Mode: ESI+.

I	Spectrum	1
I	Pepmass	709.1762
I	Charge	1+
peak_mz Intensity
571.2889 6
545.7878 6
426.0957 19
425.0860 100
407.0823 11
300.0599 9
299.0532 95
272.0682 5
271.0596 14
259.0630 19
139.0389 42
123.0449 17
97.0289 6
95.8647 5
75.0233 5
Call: [M+H]+ of C35H32O16; a weak lead is Epicatechin-(2alpha->7,4alpha->8)-epicatechin 3-arabinoside, Oc1cc(O)c2c(c1)OC1(c3ccc(O)c(O)c3)Oc3cc(O)c4c(c3C2C1OC1OCC(O)C(O)C1O)OC(c1ccc(O)c(O)c1)C(O)C4 or something close to it. Class: Flavonoids. tR 23 s.
Fragment ions: 97.0289 = C5H5O2+ | 123.0449 = C7H7O2+ | 139.0389 = C7H7O3+ | 271.0596 = C15H11O5+ | 299.0532 = C16H11O6+ | 407.0823 = C15H19O13+ | 425.0860 = C22H17O9+
Candidates for C35H32O16 [M+H]+, with the chance of each: Epicatechin-(2alpha->7,4alpha->8)-epicatechin 3-arabinoside, Oc1cc(O)c2c(c1)OC1(c3ccc(O)c(O)c3)Oc3cc(O)c4c(c3C2C1OC1OCC(O)C(O)C1O)OC(c1ccc(O)c(O)c1)C(O)C4: 41% | Oc1cc(O)c2c(c1)OC1(c3ccc(O)c(O)c3)Oc3cc(O)c4c(c3C2C1O)OC(c1ccc(O)c(O)c1)C(OC1OCC(O)C(O)C1O)C4 (in silico): 6% | not listed: 53%

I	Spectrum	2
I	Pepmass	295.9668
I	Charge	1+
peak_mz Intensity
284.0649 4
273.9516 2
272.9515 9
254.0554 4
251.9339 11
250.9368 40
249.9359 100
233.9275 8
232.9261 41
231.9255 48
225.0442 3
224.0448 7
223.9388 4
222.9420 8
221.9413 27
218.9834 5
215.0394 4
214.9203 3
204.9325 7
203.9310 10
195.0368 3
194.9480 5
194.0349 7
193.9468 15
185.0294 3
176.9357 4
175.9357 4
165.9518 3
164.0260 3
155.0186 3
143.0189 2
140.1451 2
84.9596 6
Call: Likely inorganic or metal-containing ion. tR 13 s.

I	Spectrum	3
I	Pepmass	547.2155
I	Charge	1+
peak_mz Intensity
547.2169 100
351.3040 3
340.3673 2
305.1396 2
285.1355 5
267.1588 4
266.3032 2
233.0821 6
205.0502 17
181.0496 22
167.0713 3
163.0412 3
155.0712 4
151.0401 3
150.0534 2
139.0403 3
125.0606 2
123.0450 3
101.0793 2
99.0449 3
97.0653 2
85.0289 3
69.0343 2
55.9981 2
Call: Small ions: 125.0606 C7H9O2+, 123.0450 C7H7O2+, 99.0449 C5H7O2+, 85.0289 C4H5O2+. Ranked ion formulas (unconfirmed): C28H35O11+ (84% of fragment height). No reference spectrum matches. tR 153 s.

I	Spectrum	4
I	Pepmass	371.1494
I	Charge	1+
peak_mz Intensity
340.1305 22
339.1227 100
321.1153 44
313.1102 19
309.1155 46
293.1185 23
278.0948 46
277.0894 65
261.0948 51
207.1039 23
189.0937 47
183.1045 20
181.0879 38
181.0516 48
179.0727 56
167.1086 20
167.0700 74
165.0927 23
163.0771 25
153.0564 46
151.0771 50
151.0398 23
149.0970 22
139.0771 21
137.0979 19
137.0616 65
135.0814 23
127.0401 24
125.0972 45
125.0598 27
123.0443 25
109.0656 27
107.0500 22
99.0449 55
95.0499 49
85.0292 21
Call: Mass differences fit CH4O to 339.1227. Small ions: 149.0970 C10H13O+, 107.0500 C7H7O+, 99.0449 C5H7O2+, 85.0292 C4H5O2+. Ranked ion formulas (unconfirmed): C18H27O6S+ (100% of fragment height). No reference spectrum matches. tR 132 s.

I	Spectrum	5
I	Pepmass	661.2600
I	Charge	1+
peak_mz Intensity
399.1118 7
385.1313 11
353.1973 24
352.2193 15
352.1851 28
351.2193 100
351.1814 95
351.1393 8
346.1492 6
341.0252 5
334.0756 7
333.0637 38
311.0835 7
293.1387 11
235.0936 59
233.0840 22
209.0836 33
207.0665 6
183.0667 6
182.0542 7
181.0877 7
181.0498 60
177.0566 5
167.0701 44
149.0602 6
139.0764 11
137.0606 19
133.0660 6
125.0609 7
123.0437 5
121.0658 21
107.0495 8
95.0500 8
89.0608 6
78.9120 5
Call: Small ions: 125.0609 C7H9O2+, 95.0500 C6H7O+, 89.0608 C4H9O2+. No formula scored well. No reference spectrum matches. tR 180 s.

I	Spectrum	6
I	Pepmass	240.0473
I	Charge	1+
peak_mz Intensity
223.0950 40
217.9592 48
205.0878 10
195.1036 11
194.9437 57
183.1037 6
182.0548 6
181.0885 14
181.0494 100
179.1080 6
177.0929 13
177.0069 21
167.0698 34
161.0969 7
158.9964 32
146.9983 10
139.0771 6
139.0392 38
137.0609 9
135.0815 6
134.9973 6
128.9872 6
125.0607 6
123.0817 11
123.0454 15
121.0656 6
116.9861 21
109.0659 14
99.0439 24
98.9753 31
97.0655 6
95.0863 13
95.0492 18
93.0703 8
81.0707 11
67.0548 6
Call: Ion formula probably C8H11NNaO6+. This ion alone may not settle the call. Much of the strong signal is not assigned to this ion. tR 81 s.

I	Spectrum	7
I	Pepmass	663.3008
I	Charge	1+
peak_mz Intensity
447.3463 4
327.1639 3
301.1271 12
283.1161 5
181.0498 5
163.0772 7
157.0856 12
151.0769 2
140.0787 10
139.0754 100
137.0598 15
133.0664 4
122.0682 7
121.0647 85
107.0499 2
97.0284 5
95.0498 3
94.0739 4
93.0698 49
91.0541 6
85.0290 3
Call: Likely formula C34H46O13 ([M+H]+, ion C34H47O13+). tR 187 s.
Fragment ions: 91.0541 = C7H7+ | 93.0698 = C7H9+ | 97.0284 = C5H5O2+ | 121.0647 = C8H9O+ | 137.0598 = C8H9O2+ | 139.0754 = C8H11O2+ | 157.0856 = C8H13O3+ | 181.0498 = C9H9O4+ | 283.1161 = C14H19O6+ | 301.1271 = C14H21O7+

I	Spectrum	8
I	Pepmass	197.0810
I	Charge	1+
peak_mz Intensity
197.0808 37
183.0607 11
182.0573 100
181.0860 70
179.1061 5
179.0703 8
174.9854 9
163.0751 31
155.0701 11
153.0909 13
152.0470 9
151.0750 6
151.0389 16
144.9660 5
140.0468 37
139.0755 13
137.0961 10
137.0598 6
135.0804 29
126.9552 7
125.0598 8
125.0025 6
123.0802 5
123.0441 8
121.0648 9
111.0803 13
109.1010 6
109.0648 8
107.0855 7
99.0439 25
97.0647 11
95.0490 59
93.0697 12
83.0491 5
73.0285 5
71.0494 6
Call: Likely formula C10H12O4 ([M+H]+, ion C10H13O4+). tR 104 s.
Fragment ions: 71.0494 = C4H7O+ (loss of C6H6O3) | 73.0285 = C3H5O2+ (loss of C7H8O2) | 83.0491 = C5H7O+ (loss of C5H6O3) | 93.0697 = C7H9+ (loss of C3H4O4) | 95.0490 = C6H7O+ (loss of C4H6O3) | 97.0647 = C6H9O+ (loss of C4H4O3) | 99.0439 = C5H7O2+ (loss of C5H6O2) | 107.0855 = C8H11+ (loss of C2H2O4) | 109.0648 = C7H9O+ (loss of C3H4O3) | 109.1010 = C8H13+ (loss of C2O4) | 111.0803 = C7H11O+ (loss of C3H2O3) | 121.0648 = C8H9O+ (loss of C2H4O3) | 123.0441 = C7H7O2+ (loss of C3H6O2) | 125.0598 = C7H9O2+ (loss of C3H4O2) | 137.0598 = C8H9O2+ (loss of C2H4O2) | 139.0755 = C8H11O2+ (loss of C2H2O2) | 151.0389 = C8H7O3+ (loss of C2H6O) | 151.0750 = C9H11O2+ (loss of CH2O2) | 153.0909 = C9H13O2+ (loss of CO2) | 155.0701 = C8H11O3+ (loss of C2H2O) | 179.0703 = C10H11O3+ (loss of H2O) | 197.0808 = C10H13O4+ (precursor)

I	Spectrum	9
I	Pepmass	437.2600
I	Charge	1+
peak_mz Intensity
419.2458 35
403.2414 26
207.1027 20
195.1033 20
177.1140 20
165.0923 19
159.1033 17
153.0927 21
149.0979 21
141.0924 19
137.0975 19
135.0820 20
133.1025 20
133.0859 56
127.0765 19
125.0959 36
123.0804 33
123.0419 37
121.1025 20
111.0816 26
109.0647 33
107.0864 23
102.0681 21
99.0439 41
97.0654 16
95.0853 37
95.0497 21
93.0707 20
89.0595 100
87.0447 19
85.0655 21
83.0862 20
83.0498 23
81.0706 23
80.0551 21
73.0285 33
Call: Small ions: 127.0765 C7H11O2+, 121.1025 C9H13+, 111.0816 C7H11O+, 107.0864 C8H11+, 93.0707 C7H9+, 89.0595 C4H9O2+, 87.0447 C4H7O2+, 83.0862 C6H11+, 81.0706 C6H9+, 73.0285 C3H5O2+. Commonly read as 89.0595 (polyethylene glycol unit), though other structures fit. Ranked ion formulas (unconfirmed): C18H37N4O8+ (87% of fragment height). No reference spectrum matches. tR 195 s.

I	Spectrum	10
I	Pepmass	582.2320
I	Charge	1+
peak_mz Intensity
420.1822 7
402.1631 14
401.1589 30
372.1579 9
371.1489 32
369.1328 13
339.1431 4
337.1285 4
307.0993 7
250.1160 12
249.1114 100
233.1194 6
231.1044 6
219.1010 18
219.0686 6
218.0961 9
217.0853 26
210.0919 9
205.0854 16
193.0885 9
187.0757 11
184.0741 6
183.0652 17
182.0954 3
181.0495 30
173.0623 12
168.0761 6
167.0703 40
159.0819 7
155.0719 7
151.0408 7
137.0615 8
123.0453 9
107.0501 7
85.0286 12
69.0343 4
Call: Small ions: 107.0501 C7H7O+, 85.0286 C4H5O2+. No formula scored well. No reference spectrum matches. tR 136 s.

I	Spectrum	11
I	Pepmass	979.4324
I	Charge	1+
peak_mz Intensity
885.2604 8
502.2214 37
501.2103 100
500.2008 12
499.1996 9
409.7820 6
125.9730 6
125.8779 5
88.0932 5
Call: Ion formula probably C50H68NaO18+. This ion alone may not settle the call. tR 164 s.

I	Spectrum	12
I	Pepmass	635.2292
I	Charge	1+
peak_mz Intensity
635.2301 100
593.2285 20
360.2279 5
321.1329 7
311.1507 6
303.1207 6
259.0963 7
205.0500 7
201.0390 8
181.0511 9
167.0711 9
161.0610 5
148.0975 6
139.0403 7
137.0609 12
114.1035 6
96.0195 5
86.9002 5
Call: Likely formula C29H40O14 ([M+Na]+, ion C29H40NaO14+). This ion alone may not settle the call. tR 128 s.
Fragment ions: 137.0609 = C8H9O2+ | 139.0403 = C7H7O3+ | 161.0610 = C10H9O2+ | 167.0711 = C9H11O3+ | 201.0390 = C8H9O6+ | 205.0500 = C11H9O4+ | 259.0963 = C15H15O4+ | 311.1507 = C16H23O6+ | 635.2301 = C29H40NaO14+ (precursor)

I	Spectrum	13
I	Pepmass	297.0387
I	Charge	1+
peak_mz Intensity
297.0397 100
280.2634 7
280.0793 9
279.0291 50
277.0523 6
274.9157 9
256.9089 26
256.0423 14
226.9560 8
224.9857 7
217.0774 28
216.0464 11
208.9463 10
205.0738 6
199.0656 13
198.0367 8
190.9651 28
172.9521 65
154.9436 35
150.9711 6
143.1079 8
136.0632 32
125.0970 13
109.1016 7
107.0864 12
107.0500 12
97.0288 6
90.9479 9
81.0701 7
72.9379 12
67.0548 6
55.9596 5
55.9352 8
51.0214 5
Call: Mass differences fit H2O to 279.0291. Small ions: 107.0500 C7H7O+, 81.0701 C6H9+, 67.0548 C5H7+. No formula scored well. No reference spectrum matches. tR 51 s.

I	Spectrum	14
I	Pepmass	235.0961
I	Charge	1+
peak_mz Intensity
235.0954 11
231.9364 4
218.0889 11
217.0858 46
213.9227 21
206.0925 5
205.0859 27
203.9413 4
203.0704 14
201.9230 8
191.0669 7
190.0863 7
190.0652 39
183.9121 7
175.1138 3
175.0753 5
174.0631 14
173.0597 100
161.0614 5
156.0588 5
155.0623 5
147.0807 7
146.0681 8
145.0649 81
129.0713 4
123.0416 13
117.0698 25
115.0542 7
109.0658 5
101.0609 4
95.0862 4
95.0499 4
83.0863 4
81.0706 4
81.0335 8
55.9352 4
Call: Likely formula C13H14O4 ([M+H]+, ion C13H15O4+). tR 157 s.
Fragment ions: 81.0335 = C5H5O+ (loss of C8H10O3) | 81.0706 = C6H9+ (loss of C7H6O4) | 83.0863 = C6H11+ (loss of C7H4O4) | 95.0862 = C7H11+ (loss of C6H4O4) | 101.0609 = C5H9O2+ (loss of C8H6O2) | 109.0658 = C7H9O+ (loss of C6H6O3) | 115.0542 = C9H7+ (loss of C4H8O4) | 117.0698 = C9H9+ (loss of C4H6O4) | 145.0649 = C10H9O+ (loss of C3H6O3) | 147.0807 = C10H11O+ (loss of C3H4O3) | 173.0597 = C11H9O2+ (loss of C2H6O2) | 175.0753 = C11H11O2+ (loss of C2H4O2) | 203.0704 = C12H11O3+ (loss of CH4O) | 205.0859 = C12H13O3+ (loss of CH2O) | 217.0858 = C13H13O3+ (loss of H2O) | 235.0954 = C13H15O4+ (precursor)

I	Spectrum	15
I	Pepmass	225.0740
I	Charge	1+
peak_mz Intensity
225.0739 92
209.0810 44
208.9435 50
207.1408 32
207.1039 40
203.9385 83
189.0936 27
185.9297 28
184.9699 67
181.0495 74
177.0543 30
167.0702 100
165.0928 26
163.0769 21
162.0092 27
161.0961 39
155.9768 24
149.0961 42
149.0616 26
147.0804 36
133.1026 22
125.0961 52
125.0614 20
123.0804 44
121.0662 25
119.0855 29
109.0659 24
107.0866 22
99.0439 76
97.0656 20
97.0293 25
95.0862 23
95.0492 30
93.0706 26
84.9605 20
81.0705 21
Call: Ion formula probably C11H13O5+. This ion alone may not settle the call. tR 90 s.
Fragment ions: 81.0705 = C6H9+ (loss of C5H4O5) | 93.0706 = C7H9+ (loss of C4H4O5) | 95.0492 = C6H7O+ (loss of C5H6O4) | 95.0862 = C7H11+ (loss of C4H2O5) | 97.0293 = C5H5O2+ (loss of C6H8O3) | 97.0656 = C6H9O+ (loss of C5H4O4) | 99.0439 = C5H7O2+ (loss of C6H6O3) | 107.0866 = C8H11+ (loss of C3H2O5) | 109.0659 = C7H9O+ (loss of C4H4O4) | 119.0855 = C9H11+ (loss of C2H2O5) | 147.0804 = C10H11O+ (loss of CH2O4) | 167.0702 = C9H11O3+ (loss of C2H2O2) | 177.0543 = C10H9O3+ (loss of CH4O2) | 181.0495 = C9H9O4+ (loss of C2H4O) | 225.0739 = C11H13O5+ (precursor)

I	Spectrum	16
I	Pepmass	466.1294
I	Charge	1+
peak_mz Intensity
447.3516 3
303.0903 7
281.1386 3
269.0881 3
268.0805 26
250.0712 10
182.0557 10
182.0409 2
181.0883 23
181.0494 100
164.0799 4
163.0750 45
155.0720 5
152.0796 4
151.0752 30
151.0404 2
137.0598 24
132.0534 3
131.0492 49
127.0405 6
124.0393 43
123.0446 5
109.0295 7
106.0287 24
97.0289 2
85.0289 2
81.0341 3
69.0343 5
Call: Likely formula C21H23NO11 ([M+H]+, ion C21H24NO11+). tR 110 s.
Fragment ions: 69.0343 = C4H5O+ | 106.0287 = C6H4NO+ | 109.0295 = C6H5O2+ | 123.0446 = C7H7O2+ | 124.0393 = C6H6NO2+ | 131.0492 = C9H7O+ | 137.0598 = C8H9O2+ | 151.0752 = C9H11O2+ | 163.0750 = C10H11O2+ | 181.0494 = C9H9O4+ | 250.0712 = C12H12NO5+ | 268.0805 = C12H14NO6+ (loss of C9H10O5)

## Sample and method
Source: Homo sapiens
Mass spectrometer: Q Exactive
Preparation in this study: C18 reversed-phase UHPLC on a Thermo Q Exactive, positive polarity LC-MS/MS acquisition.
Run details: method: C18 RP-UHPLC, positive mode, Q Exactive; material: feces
Title: ONR HumanStudy
Keywords: Sleep
